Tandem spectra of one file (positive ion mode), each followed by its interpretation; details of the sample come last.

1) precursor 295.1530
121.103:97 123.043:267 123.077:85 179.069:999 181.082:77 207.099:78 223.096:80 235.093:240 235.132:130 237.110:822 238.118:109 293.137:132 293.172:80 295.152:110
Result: Best ion formula, uncertain: C14H24NaO5+. Confidence 0.80. RT = 583 s.
Fragment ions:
- 123.077 = C6H12NaO+
- 207.099 = C10H16NaO3+ loss of C4H8O2
- 235.093 = C11H16NaO4+ loss of C3H8O
Possible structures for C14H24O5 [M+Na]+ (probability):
- 1,2-bis[(4S)-2,2-dimethyl-1,3-dioxolan-4-yl]but-3-en-2-ol, C=CC(O)(CC1COC(C)(C)O1)C1COC(C)(C)O1, p=16%
- something else, p=84%

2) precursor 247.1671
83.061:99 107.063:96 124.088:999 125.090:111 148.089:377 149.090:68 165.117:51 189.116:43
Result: Best ion formula, uncertain: C12H19N6+. This spectrum alone may not be enough to confirm it. Confidence 0.80. RT = 579 s.
Fragment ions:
- 83.061 = C4H7N2+
- 124.088 = C6H10N3+

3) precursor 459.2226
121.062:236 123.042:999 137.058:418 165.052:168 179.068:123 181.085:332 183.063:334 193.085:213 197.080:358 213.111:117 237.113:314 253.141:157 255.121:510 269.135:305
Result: Best ion formula, uncertain: C20H36NaO10+. This ion alone may not settle the call. Confidence 0.58. RT = 569 s.
Fragment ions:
- 269.135 = C12H22NaO5+

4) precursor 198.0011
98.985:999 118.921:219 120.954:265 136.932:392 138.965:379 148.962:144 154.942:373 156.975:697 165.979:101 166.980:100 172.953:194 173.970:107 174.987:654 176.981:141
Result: Likely inorganic or metal-containing ion. Confidence 0.80. RT = 14 s

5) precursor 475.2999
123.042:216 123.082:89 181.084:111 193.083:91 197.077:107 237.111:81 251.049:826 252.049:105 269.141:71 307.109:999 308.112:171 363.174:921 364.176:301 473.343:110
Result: Ion C28H44O4P+, likely [M+H]+ of C28H43O4P; structure open. RT = 472 s

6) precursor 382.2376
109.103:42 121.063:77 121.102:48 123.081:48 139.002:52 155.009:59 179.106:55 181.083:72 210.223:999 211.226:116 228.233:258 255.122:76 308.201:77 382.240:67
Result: Best ion formula, uncertain: C17H37NO6P+. Confidence 0.66. RT = 321 s.
Fragment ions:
- 121.102 = C9H13+
- 123.081 = C8H11O+
- 179.106 = C11H15O2+
- 210.223 = C14H28N+
- 228.233 = C14H30NO+
- 382.240 = C17H37NO6P+ precursor

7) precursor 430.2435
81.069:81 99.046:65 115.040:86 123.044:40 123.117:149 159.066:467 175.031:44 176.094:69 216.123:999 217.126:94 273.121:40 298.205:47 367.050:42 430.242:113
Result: Likely COC(=O)CCC(=O)OCCN1C(C)(C)CC(OC(=O)CCC(=O)OC)CC1(C)C (C21H35NO8, [M+H]+). Confidence 0.77. RT = 207 s.
Fragment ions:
- 81.069 = C6H9+
- 115.040 = C5H7O3+ (piece *C(=O)CCC(=O)OC)
- 123.117 = C9H15+
- 159.066 = C7H11O4+ (piece *CCOC(=O)CCC(=O)OC)
- 216.123 = C10H18NO4+
- 430.242 = C21H36NO8+ precursor
Possible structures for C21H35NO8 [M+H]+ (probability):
- COC(=O)CCC(=O)OCCN1C(C)(C)CC(OC(=O)CCC(=O)OC)CC1(C)C, p=77%
- something else, p=23%

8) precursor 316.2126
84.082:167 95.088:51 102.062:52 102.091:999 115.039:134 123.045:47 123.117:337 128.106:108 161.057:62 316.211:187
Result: Ion C16H30NO5+, likely [M+H]+ of C16H29NO5; structure open. Confidence 0.89. RT = 151 s.
Fragment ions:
- 102.091 = C5H12NO+
- 115.039 = C5H7O3+
- 123.117 = C9H15+
- 128.106 = C7H14NO+
- 316.211 = C16H30NO5+ precursor
Possible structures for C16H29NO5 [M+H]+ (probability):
- COC(=O)CCC(=O)OCCN1C(C)(C)CC(O)CC1(C)C, p=11%
- CC1(C)CC(OC(=O)CCCC(=O)O)CC(C)(C)N1CCO (in silico), p=3%
- COC(=O)CCC(=O)OC1CC(C)(C)N(CCO)C(C)(C)C1 (in silico), p=3%
- something else, p=83%

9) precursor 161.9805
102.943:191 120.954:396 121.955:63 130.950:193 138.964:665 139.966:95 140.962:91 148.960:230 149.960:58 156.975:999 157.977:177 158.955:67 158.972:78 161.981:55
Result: Likely inorganic or metal-containing ion. Confidence 0.80. RT = 15 s

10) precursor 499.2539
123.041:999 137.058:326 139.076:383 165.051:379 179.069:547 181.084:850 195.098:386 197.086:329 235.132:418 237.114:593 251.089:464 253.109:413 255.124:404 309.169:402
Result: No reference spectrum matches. No formula scored well. RT = 467 s

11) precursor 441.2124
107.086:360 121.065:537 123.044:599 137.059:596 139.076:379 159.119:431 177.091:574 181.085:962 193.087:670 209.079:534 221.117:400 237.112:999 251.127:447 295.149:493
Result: Ion C20H34NaO9+, likely [M+Na]+ of C20H34O9; structure open. This scan alone may not settle the call. Confidence 0.75. RT = 449 s.
Fragment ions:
- 107.086 = C8H11+
- 139.076 = C8H11O2+

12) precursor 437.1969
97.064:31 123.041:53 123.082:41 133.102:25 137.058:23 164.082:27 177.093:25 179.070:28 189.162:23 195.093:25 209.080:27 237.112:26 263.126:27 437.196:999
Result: Best ion formula, uncertain: C24H30NaO6+. This scan alone may not settle the call. Confidence 0.61. RT = 339 s.
Fragment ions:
- 97.064 = C6H9O+
- 123.082 = C8H11O+
- 133.102 = C10H13+
- 437.196 = C24H30NaO6+ precursor

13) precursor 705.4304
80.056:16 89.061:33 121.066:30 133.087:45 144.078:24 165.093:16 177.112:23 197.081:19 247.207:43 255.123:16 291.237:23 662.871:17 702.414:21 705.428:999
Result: Best ion formula, uncertain: C32H65O16+. This scan alone may not settle the call. Confidence 0.68. RT = 406 s.
Fragment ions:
- 89.061 = C4H9O2+
- 133.087 = C6H13O3+
- 177.112 = C8H17O4+
- 247.207 = C17H27O+
- 705.428 = C32H65O16+ precursor
Possible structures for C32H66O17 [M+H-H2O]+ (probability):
- HO-PEG16-OH, OCCOCCOCCOCCOCCOCCOCCOCCOCCOCCOCCOCCOCCOCCOCCOCCO, p=30%
- something else, p=70%

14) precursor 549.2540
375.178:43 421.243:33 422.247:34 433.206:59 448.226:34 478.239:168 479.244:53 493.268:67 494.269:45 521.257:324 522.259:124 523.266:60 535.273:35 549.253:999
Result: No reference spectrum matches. No formula scored well. Neutral losses: CO to 521.257. RT = 457 s

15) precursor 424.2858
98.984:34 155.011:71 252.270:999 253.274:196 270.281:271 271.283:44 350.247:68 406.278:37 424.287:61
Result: Best ion formula, uncertain: C20H43NO6P+. This scan alone may not settle the call. Confidence 0.61. RT = 369 s.
Fragment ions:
- 155.011 = C3H8O5P+
- 252.270 = C17H34N+
- 270.281 = C17H36NO+
- 350.247 = C17H37NO4P+ loss of C3H6O2
- 424.287 = C20H43NO6P+ precursor

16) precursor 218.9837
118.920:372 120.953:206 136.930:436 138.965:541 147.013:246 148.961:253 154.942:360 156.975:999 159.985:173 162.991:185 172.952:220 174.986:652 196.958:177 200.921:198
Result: Likely inorganic or metal-containing ion. Confidence 0.80. RT = 13 s

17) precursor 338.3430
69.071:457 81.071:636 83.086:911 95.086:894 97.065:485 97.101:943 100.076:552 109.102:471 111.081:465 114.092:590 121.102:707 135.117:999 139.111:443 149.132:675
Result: Ion C22H44NO+, likely [M+H]+ of C22H43NO; structure open. Confidence 0.96. RT = 573 s.
Fragment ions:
- 69.071 = C5H9+
- 81.071 = C6H9+
- 83.086 = C6H11+
- 95.086 = C7H11+
- 97.065 = C6H9O+
- 97.101 = C7H13+
- 100.076 = C5H10NO+
- 109.102 = C8H13+
- 111.081 = C7H11O+
- 114.092 = C6H12NO+
- 121.102 = C9H13+
- 135.117 = C10H15+
- 139.111 = C9H15O+
- 149.132 = C11H17+

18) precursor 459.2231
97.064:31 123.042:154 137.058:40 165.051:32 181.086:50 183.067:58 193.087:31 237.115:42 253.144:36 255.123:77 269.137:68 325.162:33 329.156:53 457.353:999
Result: Probably not a sample metabolite as such: magnesium adduct ion, MgC16H38N3O8Cl+. Confidence 0.85. RT = 466 s

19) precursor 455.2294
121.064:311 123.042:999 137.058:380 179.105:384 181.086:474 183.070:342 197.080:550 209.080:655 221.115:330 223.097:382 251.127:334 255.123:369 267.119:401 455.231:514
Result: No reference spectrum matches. Formula candidates: C24H31N4O5+ (95% of fragment height). RT = 466 s

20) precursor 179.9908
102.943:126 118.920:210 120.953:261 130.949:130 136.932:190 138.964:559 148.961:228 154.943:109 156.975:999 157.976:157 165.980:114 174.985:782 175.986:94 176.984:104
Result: Likely inorganic or metal-containing ion. Confidence 0.80. RT = 14 s

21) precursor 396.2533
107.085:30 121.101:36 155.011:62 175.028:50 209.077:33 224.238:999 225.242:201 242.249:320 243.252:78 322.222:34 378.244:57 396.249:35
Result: Ion C18H39NO6P+, likely [M+H]+ of C18H38NO6P; structure open. Confidence 0.79. RT = 335 s.
Fragment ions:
- 155.011 = C3H8O5P+
- 224.238 = C15H30N+
- 242.249 = C15H32NO+
- 396.249 = C18H39NO6P+ precursor

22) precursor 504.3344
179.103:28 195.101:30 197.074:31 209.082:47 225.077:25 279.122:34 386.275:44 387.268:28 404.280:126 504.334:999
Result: Best ion formula, uncertain: C27H47NNaO6+. This scan alone may not settle the call. Confidence 0.60. RT = 284 s.
Fragment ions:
- 179.103 = C9H16NaO2+
- 225.077 = C11H13O5+
- 504.334 = C27H47NNaO6+ precursor

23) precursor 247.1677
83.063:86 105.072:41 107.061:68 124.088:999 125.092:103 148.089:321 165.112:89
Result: Best ion formula, uncertain: C12H19N6+. Confidence 0.74. RT = 547 s.
Fragment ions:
- 107.061 = C6H7N2+
- 124.088 = C6H10N3+
- 165.112 = C8H13N4+ loss of C4H6N2

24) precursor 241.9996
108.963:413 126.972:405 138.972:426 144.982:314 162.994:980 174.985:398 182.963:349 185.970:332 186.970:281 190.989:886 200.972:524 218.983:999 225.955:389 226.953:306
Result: Likely inorganic or metal-containing ion. Confidence 0.80. RT = 13 s

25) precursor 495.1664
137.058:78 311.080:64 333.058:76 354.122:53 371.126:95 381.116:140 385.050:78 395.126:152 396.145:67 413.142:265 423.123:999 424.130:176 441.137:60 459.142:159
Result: Best ion formula, uncertain: C27H27O9+. This ion alone may not settle the call. Confidence 0.61. RT = 231 s.
Fragment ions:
- 333.058 = C16H13O8+
- 371.126 = C24H19O4+
- 381.116 = C18H21O9+
- 395.126 = C26H19O4+
- 413.142 = C26H21O5+ loss of CH6O4
- 423.123 = C27H19O5+ loss of H8O4
- 441.137 = C27H21O6+ loss of 3 H2O
- 459.142 = C27H23O7+ loss of 2 H2O

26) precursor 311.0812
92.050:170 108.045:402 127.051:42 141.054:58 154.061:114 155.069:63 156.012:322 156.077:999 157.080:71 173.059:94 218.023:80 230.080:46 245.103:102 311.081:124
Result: Likely Sulfadimethoxine, COc1cc(NS(=O)(=O)c2ccc(N)cc2)nc(OC)n1 (C12H14N4O4S, [M+H]+). Confidence 0.79. RT = 232 s.
Fragment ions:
- 92.050 = C6H6N+ (piece *c1ccc(N)cc1)
- 108.045 = C6H6NO+
- 127.051 = C5H7N2O2+
- 141.054 = C7H9O3+
- 154.061 = C6H8N3O2+ (piece *Nc1cc(OC)nc(OC)n1)
- 156.012 = C6H6NO2S+ (piece *S(=O)(=O)c1ccc(N)cc1)
- 156.077 = C6H10N3O2+ (piece *Nc1cc(OC)nc(OC)n1)
- 218.023 = C6H8N3O4S+ (piece *S(=O)(=O)Nc1cc(OC)nc(OC)n1)
- 245.103 = C12H13N4O2+ loss of H2O2S
- 311.081 = C12H15N4O4S+ precursor
Possible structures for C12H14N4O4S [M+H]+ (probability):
- Sulfadimethoxine, COc1cc(NS(=O)(=O)c2ccc(N)cc2)nc(OC)n1, p=79%
- sulphamoprine, COc1cc(OC)nc(NS(=O)(=O)c2ccc(N)cc2)n1, p=9%
- Sulfadoxine, COc1ncnc(NS(=O)(=O)c2ccc(N)cc2)c1OC, p=5%
- something else, p=7%

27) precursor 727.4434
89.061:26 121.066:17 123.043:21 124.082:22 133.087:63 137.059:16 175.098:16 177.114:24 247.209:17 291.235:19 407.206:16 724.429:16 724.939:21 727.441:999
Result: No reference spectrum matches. No formula scored well. By mass alone: 89.061 C4H9O2+. Commonly read as 89.061 (polyethylene glycol unit), though other structures fit. RT = 405 s

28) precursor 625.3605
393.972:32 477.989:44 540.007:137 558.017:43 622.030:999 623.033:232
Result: Composition C34H49N4O7+; not identified further. This scan alone may not settle the call. Some main peaks are unassigned, so the spectrum may be mixed. RT = 247 s

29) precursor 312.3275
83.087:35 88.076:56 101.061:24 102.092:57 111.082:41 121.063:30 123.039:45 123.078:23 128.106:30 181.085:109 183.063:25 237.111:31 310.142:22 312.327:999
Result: Composition C20H42NO+; not identified further. This scan alone may not settle the call. RT = 540 s

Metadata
Organism: Ceratotherium simum simum
Instrument: maXis
Preparation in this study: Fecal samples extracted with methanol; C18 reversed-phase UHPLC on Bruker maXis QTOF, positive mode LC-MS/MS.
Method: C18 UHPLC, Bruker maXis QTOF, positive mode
Material: feces
Extract: methanol
Study: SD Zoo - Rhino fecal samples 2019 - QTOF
Tags: rhino, transition, fecal metabolome
